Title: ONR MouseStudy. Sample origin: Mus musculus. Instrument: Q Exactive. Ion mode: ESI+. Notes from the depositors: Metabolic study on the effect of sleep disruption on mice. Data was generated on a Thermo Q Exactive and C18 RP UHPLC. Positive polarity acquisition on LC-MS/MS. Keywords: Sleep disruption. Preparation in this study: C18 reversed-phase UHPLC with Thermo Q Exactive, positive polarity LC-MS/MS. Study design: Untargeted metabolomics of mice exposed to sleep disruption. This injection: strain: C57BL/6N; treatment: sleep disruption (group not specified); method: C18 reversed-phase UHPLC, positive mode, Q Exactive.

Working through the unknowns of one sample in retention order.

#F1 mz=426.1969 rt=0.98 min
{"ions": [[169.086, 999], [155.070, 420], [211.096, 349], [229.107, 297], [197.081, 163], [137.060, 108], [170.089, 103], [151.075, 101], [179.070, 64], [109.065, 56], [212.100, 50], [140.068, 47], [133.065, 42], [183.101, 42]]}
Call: C17H32NO11+; most likely C17H28O11 as [M+NH4]+. No structure assigned. Estimated probability 0.90.
Annotated peaks: 109.065 = C7H9O+; 133.065 = C9H9O+; 151.075 = C9H11O2+; 155.070 = C8H11O3+; 169.086 = C9H13O3+; 179.070 = C10H11O3+; 183.101 = C10H15O3+; 197.081 = C10H13O4+; 211.096 = C11H15O4+; 229.107 = C11H17O5+ loss of C6H15NO6

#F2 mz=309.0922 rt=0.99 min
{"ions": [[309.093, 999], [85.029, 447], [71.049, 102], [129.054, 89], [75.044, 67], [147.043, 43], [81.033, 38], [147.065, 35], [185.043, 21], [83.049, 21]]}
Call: By mass alone: 85.029 C4H5O2+, 75.044 C3H7O2+, 71.049 C4H7O+.

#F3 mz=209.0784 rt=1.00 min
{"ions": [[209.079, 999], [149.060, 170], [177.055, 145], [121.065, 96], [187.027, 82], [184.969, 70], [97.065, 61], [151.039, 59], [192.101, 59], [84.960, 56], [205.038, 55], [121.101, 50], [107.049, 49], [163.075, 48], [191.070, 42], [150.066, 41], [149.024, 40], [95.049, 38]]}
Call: Ion formula probably C9H14NaO4+.

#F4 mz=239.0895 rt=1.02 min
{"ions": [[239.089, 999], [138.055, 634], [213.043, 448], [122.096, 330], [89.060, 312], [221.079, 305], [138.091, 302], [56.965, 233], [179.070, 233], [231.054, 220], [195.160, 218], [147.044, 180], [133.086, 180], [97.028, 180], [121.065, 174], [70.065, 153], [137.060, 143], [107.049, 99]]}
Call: Mass differences fit H2O to 221.079. By mass alone: 89.060 C4H9O2+, 70.065 C4H8N+. Commonly read as 89.060 (polyethylene glycol unit), 70.065 (proline immonium), though other structures fit.

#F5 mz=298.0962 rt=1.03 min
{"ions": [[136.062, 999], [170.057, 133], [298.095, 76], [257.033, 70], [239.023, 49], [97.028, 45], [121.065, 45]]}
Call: Likely 5'-methylthioadenosine, CSCC1OC(n2cnc3c(N)ncnc32)C(O)C1O (C11H15N5O3S, [M+H]+). Estimated probability 0.79.
Possible structures for C11H15N5O3S [M+H]+ (probability): 5'-methylthioadenosine, CSCC1OC(n2cnc3c(N)ncnc32)C(O)C1O, p=0.79; something else, p=0.21
Annotated peaks: 97.028 = C5H5O2+; 136.062 = C5H6N5+ protonated adenine; 170.057 = C6H8N3O3+ loss of C5H8N2S; 239.023 = C8H7N4O3S+ loss of C3H9N; 298.095 = C11H16N5O3S+ precursor

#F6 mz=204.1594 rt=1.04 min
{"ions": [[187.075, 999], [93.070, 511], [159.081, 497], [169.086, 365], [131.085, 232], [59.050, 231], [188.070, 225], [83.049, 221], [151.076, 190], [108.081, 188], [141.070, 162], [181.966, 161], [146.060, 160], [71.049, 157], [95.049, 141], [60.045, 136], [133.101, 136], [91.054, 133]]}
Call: C10H22NO3+; most likely C10H18O3 as [M+NH4]+. No structure assigned. Much of the strong signal is not assigned to this ion.

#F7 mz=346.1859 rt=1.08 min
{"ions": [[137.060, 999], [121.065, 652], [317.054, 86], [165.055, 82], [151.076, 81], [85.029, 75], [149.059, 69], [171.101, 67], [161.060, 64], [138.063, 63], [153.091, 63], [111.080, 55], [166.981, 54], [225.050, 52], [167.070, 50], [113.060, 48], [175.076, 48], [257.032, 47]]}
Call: Tentatively Cc1cc(O)c(C(C)C)cc1OC1OC(CO)C(O)C(O)C1O or a related isomer (C16H24O7, [M+NH4]+). A better scan would help confirm this. Estimated probability 0.50.
Possible structures for C16H24O7 [M+NH4]+ (probability): Cc1cc(O)c(C(C)C)cc1OC1OC(CO)C(O)C(O)C1O, p=0.50; Rhododendrin, CC(CCc1ccc(O)cc1)OC1OC(CO)C(O)C(O)C1O, p=0.04; something else, p=0.46
Annotated peaks: 85.029 = C4H5O2+; 111.080 = C7H11O+; 113.060 = C6H9O2+; 149.059 = C9H9O2+ loss of C7H19NO5; 151.076 = C9H11O2+ loss of C7H17NO5; 153.091 = C9H13O2+ loss of C7H15NO5; 161.060 = C10H9O2+ loss of C6H19NO5; 165.055 = C9H9O3+ loss of C7H19NO4; 167.070 = C9H11O3+ loss of C7H17NO4; 171.101 = C9H15O3+ loss of C7H13NO4; 175.076 = C11H11O2+ loss of C5H17NO5

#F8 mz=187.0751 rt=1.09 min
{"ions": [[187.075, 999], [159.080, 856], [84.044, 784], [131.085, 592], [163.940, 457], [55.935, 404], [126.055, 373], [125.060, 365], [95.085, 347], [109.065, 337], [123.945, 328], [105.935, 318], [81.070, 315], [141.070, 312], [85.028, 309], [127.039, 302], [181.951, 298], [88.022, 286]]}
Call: Ion formula C12H11O2+; adduct and structure open.

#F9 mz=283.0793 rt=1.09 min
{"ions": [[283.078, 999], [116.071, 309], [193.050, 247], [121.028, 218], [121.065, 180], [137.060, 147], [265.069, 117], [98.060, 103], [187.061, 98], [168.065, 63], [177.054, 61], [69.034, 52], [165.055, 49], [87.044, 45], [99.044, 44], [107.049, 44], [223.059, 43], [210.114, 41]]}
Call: Mass differences fit H2O to 265.069, C2H4O2 to 223.059, C6H10O5 to 121.028. By mass alone: 116.071 C5H10NO2+, 99.044 C5H7O2+, 87.044 C4H7O2+, 69.034 C4H5O+.

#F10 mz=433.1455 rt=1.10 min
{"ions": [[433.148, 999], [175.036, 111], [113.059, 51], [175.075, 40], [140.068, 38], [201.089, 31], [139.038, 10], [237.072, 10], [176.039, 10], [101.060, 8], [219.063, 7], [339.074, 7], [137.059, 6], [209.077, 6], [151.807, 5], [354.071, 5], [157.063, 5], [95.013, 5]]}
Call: Unknown.

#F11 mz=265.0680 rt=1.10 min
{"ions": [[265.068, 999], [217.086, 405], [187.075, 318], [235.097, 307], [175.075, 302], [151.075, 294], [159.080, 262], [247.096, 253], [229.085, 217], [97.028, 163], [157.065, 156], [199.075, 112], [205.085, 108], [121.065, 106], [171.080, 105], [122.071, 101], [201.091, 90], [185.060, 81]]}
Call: Ion formula C11H14NaO6+; adduct and structure open. Another ion of the same compound would help confirm this.

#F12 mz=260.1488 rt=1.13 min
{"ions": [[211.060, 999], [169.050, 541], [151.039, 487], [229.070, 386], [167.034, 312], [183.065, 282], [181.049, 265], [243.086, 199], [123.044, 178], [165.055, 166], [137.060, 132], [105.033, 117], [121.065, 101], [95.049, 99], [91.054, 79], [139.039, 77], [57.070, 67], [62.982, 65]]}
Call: Ion formula probably C12H22NO5+. The call may need more than this one scan. Much of the strong signal is not assigned to this ion.

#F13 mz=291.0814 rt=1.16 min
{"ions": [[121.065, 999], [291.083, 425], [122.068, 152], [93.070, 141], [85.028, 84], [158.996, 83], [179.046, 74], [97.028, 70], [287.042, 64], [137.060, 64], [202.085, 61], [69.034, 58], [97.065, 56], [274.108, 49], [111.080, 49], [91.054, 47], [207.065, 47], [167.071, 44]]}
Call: By mass alone: 97.065 C6H9O+, 93.070 C7H9+, 85.028 C4H5O2+, 69.034 C4H5O+. Tentative formulas, best first: C10H15N2O8+ 0.28.

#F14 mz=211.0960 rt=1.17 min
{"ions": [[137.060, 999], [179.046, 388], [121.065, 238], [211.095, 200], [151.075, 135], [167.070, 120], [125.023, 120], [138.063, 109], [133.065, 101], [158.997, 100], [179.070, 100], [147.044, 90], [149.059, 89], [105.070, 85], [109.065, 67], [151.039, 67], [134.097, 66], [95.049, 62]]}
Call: Ion formula C11H15O4+; adduct and structure open. A better scan would help confirm this. Estimated probability 0.98.
Annotated peaks: 95.049 = C6H7O+ loss of C5H8O3; 105.070 = C8H9+ loss of C3H6O4; 109.065 = C7H9O+ loss of C4H6O3; 125.023 = C6H5O3+ loss of C5H10O; 133.065 = C9H9O+ loss of C2H6O3; 147.044 = C9H7O2+ loss of C2H8O2; 149.059 = C9H9O2+ loss of C2H6O2; 151.039 = C8H7O3+ loss of C3H8O; 151.075 = C9H11O2+ loss of C2H4O2; 167.070 = C9H11O3+ loss of C2H4O; 179.070 = C10H11O3+ loss of CH4O; 211.095 = C11H15O4+ precursor

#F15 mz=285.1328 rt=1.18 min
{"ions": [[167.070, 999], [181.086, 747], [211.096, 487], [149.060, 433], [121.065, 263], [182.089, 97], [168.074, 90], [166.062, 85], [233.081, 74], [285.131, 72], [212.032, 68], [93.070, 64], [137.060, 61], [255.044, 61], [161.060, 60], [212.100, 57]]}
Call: C14H21O6+; most likely C14H20O6 as [M+H]+. No structure assigned. Estimated probability 0.73.
Annotated peaks: 93.070 = C7H9+ loss of C7H12O6; 149.060 = C9H9O2+ loss of C5H12O4; 167.070 = C9H11O3+ loss of C5H10O3; 181.086 = C10H13O3+ loss of C4H8O3; 211.096 = C11H15O4+ loss of C3H6O2; 233.081 = C13H13O4+ loss of CH8O2; 285.131 = C14H21O6+ precursor

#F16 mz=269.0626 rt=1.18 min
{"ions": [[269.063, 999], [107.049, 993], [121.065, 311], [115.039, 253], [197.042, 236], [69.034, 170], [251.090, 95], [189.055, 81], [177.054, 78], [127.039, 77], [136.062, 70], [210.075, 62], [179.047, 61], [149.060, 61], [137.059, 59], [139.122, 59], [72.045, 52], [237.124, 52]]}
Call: Ion formula probably C10H14NaO7+. Another ion of the same compound would help confirm this. Estimated probability 0.52.
Annotated peaks: 69.034 = C4H5O+; 107.049 = C7H7O+ loss of C3H7NaO6; 115.039 = C5H7O3+ loss of C5H7NaO4; 127.039 = C6H7O3+ loss of C4H7NaO4; 149.060 = C9H9O2+ loss of CH5NaO5; 177.054 = C10H9O3+ loss of H5NaO4; 197.042 = C7H10NaO5+ loss of C3H4O2; 269.063 = C10H14NaO7+ precursor

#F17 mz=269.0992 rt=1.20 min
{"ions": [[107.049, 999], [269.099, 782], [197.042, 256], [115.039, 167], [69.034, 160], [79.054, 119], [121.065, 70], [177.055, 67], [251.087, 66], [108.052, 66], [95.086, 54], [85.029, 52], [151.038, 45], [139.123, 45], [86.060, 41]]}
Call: By mass alone: 115.039 C5H7O3+, 95.086 C7H11+, 85.029 C4H5O2+, 79.054 C6H7+, 69.034 C4H5O+. Tentative formulas, best first: C11H18NaO6+ 0.08.

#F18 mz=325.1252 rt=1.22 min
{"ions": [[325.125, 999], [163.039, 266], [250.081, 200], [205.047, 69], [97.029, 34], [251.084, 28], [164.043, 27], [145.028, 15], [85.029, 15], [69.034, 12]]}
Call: Ion formula probably C14H22NaO7+. Estimated probability 0.51.
Annotated peaks: 69.034 = C4H5O+; 85.029 = C4H5O2+; 97.029 = C5H5O2+; 145.028 = C9H5O2+ loss of C5H17NaO5; 163.039 = C9H7O3+ loss of C5H15NaO4; 205.047 = C9H10NaO4+ loss of C5H12O3; 250.081 = C11H15NaO5+•; 325.125 = C14H22NaO7+ precursor

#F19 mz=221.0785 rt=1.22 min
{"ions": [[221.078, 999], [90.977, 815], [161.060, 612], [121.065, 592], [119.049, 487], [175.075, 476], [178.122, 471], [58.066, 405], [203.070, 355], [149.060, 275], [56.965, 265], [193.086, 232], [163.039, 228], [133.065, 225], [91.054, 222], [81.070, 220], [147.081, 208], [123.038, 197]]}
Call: Ion formula probably C10H14NaO4+. The call may need more than this one scan.

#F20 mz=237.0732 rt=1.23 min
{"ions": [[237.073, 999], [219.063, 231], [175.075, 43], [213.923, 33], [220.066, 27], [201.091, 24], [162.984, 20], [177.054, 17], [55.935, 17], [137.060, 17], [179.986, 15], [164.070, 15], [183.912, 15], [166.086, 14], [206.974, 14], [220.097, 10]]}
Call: Ion formula probably C10H14NaO5+. Estimated probability 0.62.
Annotated peaks: 177.054 = C10H9O3+ loss of H5NaO2; 219.063 = C10H12NaO4+ loss of H2O; 237.073 = C10H14NaO5+ precursor

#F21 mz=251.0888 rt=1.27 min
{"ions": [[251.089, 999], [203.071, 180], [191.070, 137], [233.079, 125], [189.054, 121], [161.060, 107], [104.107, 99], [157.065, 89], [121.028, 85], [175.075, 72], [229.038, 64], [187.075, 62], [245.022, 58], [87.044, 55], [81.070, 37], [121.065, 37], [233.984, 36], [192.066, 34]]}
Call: C11H16NaO5+; most likely C11H16O5 as [M+Na]+. No structure assigned. Another ion of the same compound would help confirm this. Estimated probability 0.87.
Annotated peaks: 81.070 = C6H9+ loss of C5H7NaO5; 87.044 = C4H7O2+ loss of C7H9NaO3; 121.028 = C7H5O2+ loss of C4H11NaO3; 157.065 = C11H9O+ loss of H7NaO4; 161.060 = C10H9O2+ loss of CH7NaO3; 175.075 = C11H11O2+ loss of H5NaO3; 191.070 = C11H11O3+ loss of H5NaO2; 233.079 = C11H14NaO4+ loss of H2O; 251.089 = C11H16NaO5+ precursor

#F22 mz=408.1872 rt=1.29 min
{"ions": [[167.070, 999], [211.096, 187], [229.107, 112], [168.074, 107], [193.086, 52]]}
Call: Tentatively COc1cc(CC(O)CO)cc(OC)c1OC1OC(CO)C(O)C(O)C1O or a related isomer (C17H26O10, [M+NH4]+). Estimated probability 0.53.
Possible structures for C17H26O10 [M+NH4]+ (probability): COc1cc(CC(O)CO)cc(OC)c1OC1OC(CO)C(O)C(O)C1O, p=0.53; Todatriol glucoside, COc1cc(CC(O)COC2OC(CO)C(O)C(O)C2O)cc(O)c1OC, p=0.10; COc1cc(CC(O)COC2OC(CO)C(O)C(O)C2O)cc(OC)c1O, p=0.06; something else, p=0.31
Annotated peaks: 167.070 = C9H11O3+; 193.086 = C11H13O3+; 211.096 = C11H15O4+ loss of C6H15NO6; 229.107 = C11H17O5+ loss of C6H13NO5

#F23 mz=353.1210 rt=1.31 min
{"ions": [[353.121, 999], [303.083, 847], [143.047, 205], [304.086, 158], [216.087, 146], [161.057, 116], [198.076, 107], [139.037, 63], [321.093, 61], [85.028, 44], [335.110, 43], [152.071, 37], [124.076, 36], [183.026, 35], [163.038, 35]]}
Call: C15H22NaO8+; most likely C15H22O8 as [M+Na]+. No structure assigned. Estimated probability 0.74.
Annotated peaks: 85.028 = C4H5O2+; 139.037 = C5H8NaO3+; 143.047 = C8H8NaO+; 161.057 = C8H10NaO2+ loss of C7H12O6; 163.038 = C9H7O3+ loss of C6H15NaO5; 183.026 = C6H8NaO5+ loss of C9H14O3; 321.093 = C14H18NaO7+ loss of CH4O; 335.110 = C15H20NaO7+ loss of H2O; 353.121 = C15H22NaO8+ precursor

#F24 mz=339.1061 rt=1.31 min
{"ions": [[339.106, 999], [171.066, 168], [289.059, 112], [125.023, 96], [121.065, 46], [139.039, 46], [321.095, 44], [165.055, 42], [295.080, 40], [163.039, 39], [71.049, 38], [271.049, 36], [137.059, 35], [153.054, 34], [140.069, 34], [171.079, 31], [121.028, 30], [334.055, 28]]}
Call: Mass differences fit H2O to 321.095. By mass alone: 71.049 C4H7O+. Tentative formulas, best first: C10H20N4O7P+ 0.43.

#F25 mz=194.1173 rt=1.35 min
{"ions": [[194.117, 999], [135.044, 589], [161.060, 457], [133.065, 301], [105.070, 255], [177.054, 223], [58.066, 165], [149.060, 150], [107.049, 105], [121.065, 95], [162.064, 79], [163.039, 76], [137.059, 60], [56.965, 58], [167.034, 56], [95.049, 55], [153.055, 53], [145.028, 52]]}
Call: C11H16NO2+; most likely C11H15NO2 as [M+H]+. No structure assigned. Estimated probability 0.90.
Possible structures for C11H15NO2 [M+H]+ (probability): 3,4-Methylenedioxy-N-methylamphetamine (MDMA), CNC(C)Cc1ccc2c(c1)OCO2, p=0.20; 3-amino-5-propan-2-yl-2,3-dihydro-1-benzofuran-4-ol, CC(C)c1ccc2c(c1O)C(N)CO2, p=0.04; 3-amino-6-propan-2-yl-2,3-dihydro-1-benzofuran-7-ol, CC(C)c1ccc2c(c1O)OCC2N, p=0.03; something else, p=0.73
Annotated peaks: 58.066 = C3H8N+ loss of C8H8O2; 95.049 = C6H7O+ loss of C5H9NO; 105.070 = C8H9+ loss of C3H7NO2; 107.049 = C7H7O+ loss of C4H9NO; 133.065 = C9H9O+ loss of C2H7NO; 135.044 = C8H7O2+ loss of C3H9N; 149.060 = C9H9O2+ loss of C2H7N; 194.117 = C11H16NO2+ precursor
